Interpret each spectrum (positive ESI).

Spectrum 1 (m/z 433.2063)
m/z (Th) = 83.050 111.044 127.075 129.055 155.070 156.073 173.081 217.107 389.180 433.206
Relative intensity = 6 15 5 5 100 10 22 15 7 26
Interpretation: Tentatively 1,4,7,14,17,20-hexaoxacyclohexacosane-8,13,21,26-tetrone, O=C1CCCCC(=O)OCCOCCOC(=O)CCCCC(=O)OCCOCCO1 (C20H32O10, [M+H]+). Estimated probability 0.67. Eluted at 10.0 min.
Structure candidates for C20H32O10 [M+H]+, most likely first: 1,4,7,14,17,20-hexaoxacyclohexacosane-8,13,21,26-tetrone, O=C1CCCCC(=O)OCCOCCOC(=O)CCCCC(=O)OCCOCCO1: 67%; none of these: 33%
Annotated peaks: 83.050 = C5H7O+; 111.044 = C6H7O2+; 127.075 = C7H11O2+; 129.055 = C6H9O3+; 217.107 = C10H17O5+; 389.180 = C18H29O9+ (loss of C2H4O); 433.206 = precursor

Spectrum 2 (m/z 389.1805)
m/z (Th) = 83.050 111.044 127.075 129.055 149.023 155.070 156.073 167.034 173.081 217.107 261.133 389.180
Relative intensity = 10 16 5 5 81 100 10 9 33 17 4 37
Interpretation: Tentatively 1,4,7,14,17-pentaoxacyclotricosane-8,13,18,23-tetrone, O=C1CCCCC(=O)OCCOC(=O)CCCCC(=O)OCCOCCO1 (C18H28O9, [M+H]+). Estimated probability 0.65. Eluted at 10.4 min.
Structure candidates for C18H28O9 [M+H]+, most likely first: 1,4,7,14,17-pentaoxacyclotricosane-8,13,18,23-tetrone, O=C1CCCCC(=O)OCCOC(=O)CCCCC(=O)OCCOCCO1: 65%; none of these: 35%
Annotated peaks: 83.050 = C5H7O+; 111.044 = C6H7O2+; 127.075 = C7H11O2+; 129.055 = C6H9O3+; 149.023 = C8H5O3+; 167.034 = C8H7O4+; 217.107 = C10H17O5+; 261.133 = C12H21O6+; 389.180 = precursor

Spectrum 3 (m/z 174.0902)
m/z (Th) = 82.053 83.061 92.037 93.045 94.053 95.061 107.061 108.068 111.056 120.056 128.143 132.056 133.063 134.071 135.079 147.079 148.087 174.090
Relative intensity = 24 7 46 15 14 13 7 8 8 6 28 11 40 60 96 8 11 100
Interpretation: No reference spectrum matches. Formula: undetermined. Eluted at 10.5 min.

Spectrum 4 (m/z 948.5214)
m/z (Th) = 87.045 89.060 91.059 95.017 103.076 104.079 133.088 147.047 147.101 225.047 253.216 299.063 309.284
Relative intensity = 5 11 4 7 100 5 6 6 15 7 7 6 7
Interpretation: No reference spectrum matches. Formula: undetermined. Small ions: 89.060 C4H9O2+, 87.045 C4H7O2+. Eluted at 10.6 min.

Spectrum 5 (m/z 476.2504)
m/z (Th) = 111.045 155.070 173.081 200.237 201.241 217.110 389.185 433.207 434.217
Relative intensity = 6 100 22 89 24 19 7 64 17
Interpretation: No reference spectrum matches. Tentative formulas, best first: C22H38NO10+ 0.14. Eluted at 10.7 min.

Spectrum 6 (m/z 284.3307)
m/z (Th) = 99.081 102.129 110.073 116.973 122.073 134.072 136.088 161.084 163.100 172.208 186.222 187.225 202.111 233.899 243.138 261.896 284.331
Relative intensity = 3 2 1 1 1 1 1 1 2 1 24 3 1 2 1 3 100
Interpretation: Tentative composition C19H42N+. A better scan would help confirm this. Estimated probability 0.81. Eluted at 10.7 min.
Annotated peaks: 102.129 = C6H16N+; 172.208 = C11H26N+; 186.222 = C12H28N+ (loss of C7H14); 284.331 = precursor

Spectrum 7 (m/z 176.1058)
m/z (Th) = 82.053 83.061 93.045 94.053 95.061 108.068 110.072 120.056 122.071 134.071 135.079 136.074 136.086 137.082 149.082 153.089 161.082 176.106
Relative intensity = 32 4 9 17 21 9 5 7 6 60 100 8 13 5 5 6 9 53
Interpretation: Tentative composition C11H14NO+. A better scan would help confirm this. Estimated probability 0.86. Eluted at 10.7 min.
Annotated peaks: 135.079 = C9H11O+ (loss of C2H3N); 176.106 = precursor

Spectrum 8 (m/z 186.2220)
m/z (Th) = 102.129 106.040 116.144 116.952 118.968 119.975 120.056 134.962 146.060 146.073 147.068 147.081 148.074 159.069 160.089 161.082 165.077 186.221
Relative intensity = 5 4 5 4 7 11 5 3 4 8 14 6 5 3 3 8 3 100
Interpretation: Tentative composition C12H28N+. Possibly formed in the source. Eluted at 10.7 min.

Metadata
Species: Homo sapiens
Instrument: Q Exactive
Preparation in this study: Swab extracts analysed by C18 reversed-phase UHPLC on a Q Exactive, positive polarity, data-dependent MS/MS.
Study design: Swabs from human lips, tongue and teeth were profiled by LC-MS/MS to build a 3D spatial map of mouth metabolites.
Method: C18 RP-UHPLC, Q Exactive, positive mode
Material: mouth swab
Data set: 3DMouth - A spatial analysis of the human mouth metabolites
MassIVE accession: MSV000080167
